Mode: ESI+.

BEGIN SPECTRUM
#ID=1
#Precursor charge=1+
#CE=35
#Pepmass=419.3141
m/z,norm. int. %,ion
149.0233,100,C8H5O3+
71.0861,50,C5H11+
85.1015,27,C6H13+
57.0708,16,C4H9+
366.7952,7,
146.9123,4,
91.1222,4,
53.9473,4,
60.0345,4,
END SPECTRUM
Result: C26H43O4+; most likely C26H42O4 as [M+H]+. No structure assigned. It comes off at 19.1 min.
Chance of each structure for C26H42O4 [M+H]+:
- 0.30 Diisononyl phthalate, CC(C)CCCCCCOC(=O)c1ccccc1C(=O)OCCCCCCC(C)C
- 0.05 Bis(3,5,5-trimethylhexyl) phthalate, CC(CCOC(=O)c1ccccc1C(=O)OCCC(C)CC(C)(C)C)CC(C)(C)C
- 0.03 bis(2,4-dimethylheptyl) benzene-1,2-dicarboxylate, CCCC(C)CC(C)COC(=O)c1ccccc1C(=O)OCC(C)CC(C)CCC
- 0.62 none of these

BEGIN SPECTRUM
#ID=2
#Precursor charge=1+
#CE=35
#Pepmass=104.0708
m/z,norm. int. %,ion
104.0709,100,precursor
86.0606,86,C4H8NO+
58.0658,25,C3H8N+
87.0445,11,C4H7O2+
89.9582,11,
57.0343,10,C3H5O+
76.0764,9,C3H10NO+
END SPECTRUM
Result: [M+H]+ of C4H9NO2; best candidate, uncertain: 3-aminoisobutanoic acid, CC(CN)C(=O)O. It comes off at 19.5 min.
Chance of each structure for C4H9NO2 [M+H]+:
- 0.61 3-aminoisobutanoic acid, CC(CN)C(=O)O
- 0.39 none of these

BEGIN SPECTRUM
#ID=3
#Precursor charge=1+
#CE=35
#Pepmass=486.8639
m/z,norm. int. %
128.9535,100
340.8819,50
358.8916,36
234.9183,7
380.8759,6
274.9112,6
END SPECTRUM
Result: Likely inorganic or metal-containing ion. It comes off at 18.3 min.

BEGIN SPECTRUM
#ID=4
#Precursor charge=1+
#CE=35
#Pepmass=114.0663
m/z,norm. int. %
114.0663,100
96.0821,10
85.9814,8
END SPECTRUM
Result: Ion formula C4H8N3O+; adduct and structure open. A better scan would help confirm this. The spectrum may be mixed. It comes off at 18.3 min.

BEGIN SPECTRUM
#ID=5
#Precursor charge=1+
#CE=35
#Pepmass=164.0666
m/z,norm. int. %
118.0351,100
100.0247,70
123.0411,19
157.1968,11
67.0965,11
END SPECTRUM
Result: Probably not a sample metabolite as such: magnesium adduct ion, MgC6H10N3O+. It comes off at 19.5 min.

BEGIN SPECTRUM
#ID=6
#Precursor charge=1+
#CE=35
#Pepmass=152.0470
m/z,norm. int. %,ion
152.0472,100,precursor
58.0658,10,C3H8N+
59.0737,8,
130.9547,5,
78.9946,4,C3H4K+
END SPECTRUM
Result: Ion formula probably C6H11KNO+. Another ion of the same compound would help confirm this. It comes off at 19.5 min.

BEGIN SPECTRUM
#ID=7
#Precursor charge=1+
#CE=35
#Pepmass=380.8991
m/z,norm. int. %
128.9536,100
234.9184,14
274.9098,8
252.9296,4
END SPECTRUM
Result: Likely inorganic or metal-containing ion. It comes off at 18.5 min.

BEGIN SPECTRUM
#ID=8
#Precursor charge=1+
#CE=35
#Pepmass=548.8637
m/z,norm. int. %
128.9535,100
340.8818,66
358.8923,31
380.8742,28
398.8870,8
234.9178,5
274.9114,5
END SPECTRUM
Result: Likely inorganic or metal-containing ion. It comes off at 18.2 min.

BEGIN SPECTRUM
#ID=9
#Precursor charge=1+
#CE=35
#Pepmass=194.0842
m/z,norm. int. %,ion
194.0844,100,precursor
72.0813,54,C4H10N+
123.0113,32,C3H7O3S+
135.0441,13,
147.0802,9,
87.0445,6,C4H7O2+
71.0734,5,
141.0210,5,
148.8277,3,
116.8387,3,
END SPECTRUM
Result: Ion formula probably C7H16NO3S+. It comes off at 18.4 min.

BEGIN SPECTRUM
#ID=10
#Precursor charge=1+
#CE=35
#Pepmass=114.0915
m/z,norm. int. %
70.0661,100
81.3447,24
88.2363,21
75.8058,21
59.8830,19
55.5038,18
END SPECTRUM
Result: Ion formula C6H12NO+; adduct and structure open. A better scan would help confirm this. Some main peaks are unassigned, so the spectrum may be mixed. The spectrum may be mixed. It comes off at 18.7 min.

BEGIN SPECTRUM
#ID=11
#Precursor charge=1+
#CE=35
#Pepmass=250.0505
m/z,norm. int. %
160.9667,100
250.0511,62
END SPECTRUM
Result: Likely inorganic or metal-containing ion. It comes off at 18.9 min.

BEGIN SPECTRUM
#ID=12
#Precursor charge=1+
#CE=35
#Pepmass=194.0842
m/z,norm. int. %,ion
194.0846,100,precursor
72.0814,53,C4H10N+
123.0111,29,C3H7O3S+
135.0438,10,
141.0217,8,
147.0806,7,
87.0445,5,C4H7O2+
71.0735,5,
167.1182,3,
117.1232,3,
END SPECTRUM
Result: Ion formula probably C7H16NO3S+. It comes off at 18.8 min.

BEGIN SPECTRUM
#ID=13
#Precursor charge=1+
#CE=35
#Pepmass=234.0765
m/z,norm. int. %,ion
144.9929,100,C3H6NaO3S+
234.0762,36,precursor
112.0736,14,C4H11NNaO+
173.0816,9,
217.1088,9,
155.0708,6,
163.0044,5,C3H8NaO4S+
END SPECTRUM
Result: [M+Na]+ of C7H17NO4S; best candidate, uncertain: C[N+](C)(CCO)CCCS(=O)(=O)[O-]. Likely class: Organic sulfonic acids and derivatives. It comes off at 18.5 min.
Chance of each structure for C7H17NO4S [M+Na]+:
- 0.59 C[N+](C)(CCO)CCCS(=O)(=O)[O-]
- 0.41 none of these

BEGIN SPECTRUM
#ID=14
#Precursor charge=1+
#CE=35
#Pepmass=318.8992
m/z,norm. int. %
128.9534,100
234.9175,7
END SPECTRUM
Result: Likely inorganic or metal-containing ion. It comes off at 18.4 min.

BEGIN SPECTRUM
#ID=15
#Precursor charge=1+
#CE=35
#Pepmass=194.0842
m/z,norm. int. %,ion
194.0844,100,precursor
72.0814,57,C4H10N+
123.0111,26,C3H7O3S+
147.0802,10,
135.0440,7,
141.0214,7,
71.0736,4,
87.0443,4,C4H7O2+
58.0657,2,C3H8N+
186.0702,2,
END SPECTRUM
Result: Ion formula probably C7H16NO3S+. It comes off at 19.2 min.

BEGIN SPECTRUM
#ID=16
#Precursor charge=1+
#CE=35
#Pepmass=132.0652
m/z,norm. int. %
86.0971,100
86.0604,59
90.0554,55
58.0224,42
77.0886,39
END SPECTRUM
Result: C5H10NO3+; most likely C5H9NO3 as [M+H]+. No structure assigned. Some main peaks are unassigned, so the spectrum may be mixed. The spectrum may be mixed. It comes off at 18.9 min.

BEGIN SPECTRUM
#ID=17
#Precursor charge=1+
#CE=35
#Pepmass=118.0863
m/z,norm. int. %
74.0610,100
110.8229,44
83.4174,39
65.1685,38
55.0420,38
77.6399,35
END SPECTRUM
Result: Ion formula probably C5H12NO2+. A better scan would help confirm this. Some main peaks are unassigned, so the spectrum may be mixed. It comes off at 19.0 min.

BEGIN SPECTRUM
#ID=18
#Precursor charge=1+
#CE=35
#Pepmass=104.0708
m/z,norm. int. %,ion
104.0711,100,precursor
86.0606,92,C4H8NO+
58.0659,23,C3H8N+
90.9691,10,
END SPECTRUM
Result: Likely 3-aminoisobutanoic acid, CC(CN)C(=O)O (C4H9NO2, [M+H]+). A better scan would help confirm this. It comes off at 18.7 min.
Chance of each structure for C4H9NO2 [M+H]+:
- 0.74 3-aminoisobutanoic acid, CC(CN)C(=O)O
- 0.26 none of these

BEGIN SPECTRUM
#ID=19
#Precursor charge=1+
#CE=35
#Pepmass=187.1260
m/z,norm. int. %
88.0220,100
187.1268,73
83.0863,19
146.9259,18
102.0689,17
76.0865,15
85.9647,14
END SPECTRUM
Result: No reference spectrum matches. No formula scored well. Low-mass fragments fit 83.0863 C6H11+, 76.0865 C2H10N3+. It comes off at 18.7 min.

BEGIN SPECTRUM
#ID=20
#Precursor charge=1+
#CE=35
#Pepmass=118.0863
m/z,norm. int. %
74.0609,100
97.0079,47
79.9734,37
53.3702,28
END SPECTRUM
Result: Ion formula probably C5H12NO2+. Some main peaks are unassigned, so the spectrum may be mixed. It comes off at 18.2 min.

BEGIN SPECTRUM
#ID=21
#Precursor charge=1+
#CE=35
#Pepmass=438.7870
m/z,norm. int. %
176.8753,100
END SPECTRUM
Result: Likely inorganic or metal-containing ion. It comes off at 19.1 min.

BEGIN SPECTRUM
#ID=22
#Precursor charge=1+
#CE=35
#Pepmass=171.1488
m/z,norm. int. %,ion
171.1487,100,precursor
125.1074,92,C7H13N2+
89.0713,50,C3H9N2O+
72.0450,28,C3H6NO+
83.0860,10,C6H11+
142.0857,9,
154.0856,6,
126.0912,6,C7H12NO+
130.9577,6,
114.0917,6,C6H12NO+
END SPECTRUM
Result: C9H19N2O+; most likely C9H18N2O as [M+H]+. No structure assigned. The spectrum may be mixed. It comes off at 18.3 min.

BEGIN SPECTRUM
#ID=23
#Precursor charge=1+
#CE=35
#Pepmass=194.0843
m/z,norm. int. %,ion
194.0845,100,precursor
72.0814,52,C4H10N+
123.0111,32,C3H7O3S+
147.0804,7,
71.0736,6,
135.0441,6,
141.0211,4,
87.0444,3,C4H7O2+
152.1517,2,
END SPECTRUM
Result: Ion formula probably C7H16NO3S+. It comes off at 19.6 min.

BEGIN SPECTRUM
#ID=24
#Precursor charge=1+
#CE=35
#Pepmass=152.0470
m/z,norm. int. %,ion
152.0471,100,precursor
59.0736,10,
58.0660,6,C3H8N+
104.0142,4,
END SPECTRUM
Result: Ion formula probably C6H11KNO+. Another ion of the same compound would help confirm this. It comes off at 19.2 min.

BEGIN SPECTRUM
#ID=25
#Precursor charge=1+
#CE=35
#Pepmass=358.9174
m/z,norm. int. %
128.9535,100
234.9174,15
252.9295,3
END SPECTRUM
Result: Likely inorganic or metal-containing ion. It comes off at 18.2 min.

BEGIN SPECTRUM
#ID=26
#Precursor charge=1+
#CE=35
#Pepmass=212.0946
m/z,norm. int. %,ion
212.0948,100,precursor
90.0918,7,C4H12NO+
123.0111,5,C3H7O3S+
168.0686,3,C5H14NO3S+
72.0814,2,C4H10N+
58.0660,1,C3H8N+
END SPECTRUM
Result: Ion formula C7H18NO4S+; adduct and structure open. It comes off at 18.7 min.
Chance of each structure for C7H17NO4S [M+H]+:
- 0.30 C[N+](C)(CCO)CCCS(=O)(=O)[O-]
- 0.70 none of these

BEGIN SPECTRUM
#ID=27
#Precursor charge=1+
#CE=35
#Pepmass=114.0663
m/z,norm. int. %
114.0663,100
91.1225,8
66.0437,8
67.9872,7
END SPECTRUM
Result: Ion formula probably C4H8N3O+. Another ion of the same compound would help confirm this. It comes off at 18.9 min.

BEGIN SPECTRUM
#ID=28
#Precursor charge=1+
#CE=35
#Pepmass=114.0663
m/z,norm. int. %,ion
114.0665,100,precursor
97.0645,10,
86.0722,9,C3H8N3+
END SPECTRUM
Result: C4H8N3O+; most likely C4H7N3O as [M+H]+. No structure assigned. A better scan would help confirm this. The spectrum may be mixed. It comes off at 19.3 min.
Chance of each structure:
- 0.22 Creatinine, CN1CC(=O)NC1=N as [M+H]+
- 0.05 Creatine, CN(CC(=O)O)C(=N)N as [M+H-H2O]+
- 0.73 none of these

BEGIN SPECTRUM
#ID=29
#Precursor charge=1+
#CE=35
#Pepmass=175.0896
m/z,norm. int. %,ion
130.0322,100,C5H8NOS+
88.0220,74,C3H6NS+
86.0065,8,C3H4NS+
175.0904,6,precursor
160.8261,6,
89.9962,5,
END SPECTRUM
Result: [M+H]+ of C7H14N2OS; best candidate, uncertain: N,N-dimethylmorpholine-4-carbothioamide, CN(C)C(=S)N1CCOCC1. It comes off at 18.6 min.
Chance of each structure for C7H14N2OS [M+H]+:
- 0.59 N,N-dimethylmorpholine-4-carbothioamide, CN(C)C(=S)N1CCOCC1
- 0.41 none of these

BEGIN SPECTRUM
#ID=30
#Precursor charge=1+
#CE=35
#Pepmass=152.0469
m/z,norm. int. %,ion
152.0471,100,precursor
59.0738,10,
58.0658,6,C3H8N+
140.0981,4,
END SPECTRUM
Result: Ion formula probably C6H11KNO+. Another ion of the same compound would help confirm this. It comes off at 18.6 min.

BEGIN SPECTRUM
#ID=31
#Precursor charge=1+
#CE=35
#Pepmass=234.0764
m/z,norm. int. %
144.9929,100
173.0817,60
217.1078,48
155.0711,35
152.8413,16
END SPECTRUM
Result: Ion formula probably C7H17NNaO4S+. A better scan would help confirm this. It comes off at 19.3 min.

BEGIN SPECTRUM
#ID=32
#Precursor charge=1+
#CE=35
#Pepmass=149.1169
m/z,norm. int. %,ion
73.0654,100,C4H9O+
59.0500,20,C3H7O+
121.0286,15,
63.9741,7,
53.9716,6,
END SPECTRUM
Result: Ion formula C7H17O3+; adduct and structure open. A better scan would help confirm this. It comes off at 18.5 min.

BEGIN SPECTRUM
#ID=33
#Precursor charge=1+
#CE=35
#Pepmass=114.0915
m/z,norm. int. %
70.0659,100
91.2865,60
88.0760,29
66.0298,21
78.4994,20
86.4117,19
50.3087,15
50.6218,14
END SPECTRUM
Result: Ion formula probably C6H12NO+. Some main peaks are unassigned, so the spectrum may be mixed. The spectrum may be mixed. It comes off at 18.3 min.

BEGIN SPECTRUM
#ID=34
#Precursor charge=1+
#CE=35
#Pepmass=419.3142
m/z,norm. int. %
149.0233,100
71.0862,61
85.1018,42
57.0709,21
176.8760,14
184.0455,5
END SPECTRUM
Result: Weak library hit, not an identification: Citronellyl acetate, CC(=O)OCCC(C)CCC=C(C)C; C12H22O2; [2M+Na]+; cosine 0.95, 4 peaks. Ranked ion formulas (unconfirmed): C26H43O4+ (score 0.83, explains 70%). If C26H43O4+: fragment formulas: 149.0233 C8H5O3+, 85.1018 C6H13+, 71.0862 C5H11+. It comes off at 19.6 min.

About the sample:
Organism or sample type: Mus musculus
Acquired on: Thermo Q Exactive Orbitrap
Preparation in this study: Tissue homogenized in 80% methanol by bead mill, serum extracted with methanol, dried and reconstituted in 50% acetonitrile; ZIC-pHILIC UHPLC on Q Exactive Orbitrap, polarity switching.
Treatment: 13C-glucose infusion of dam for 3 hours
Time: embryonic day 15
Health: normal pregnancy (euglycemic)
Genotype: wild type dam
Material: fetal brain
Title: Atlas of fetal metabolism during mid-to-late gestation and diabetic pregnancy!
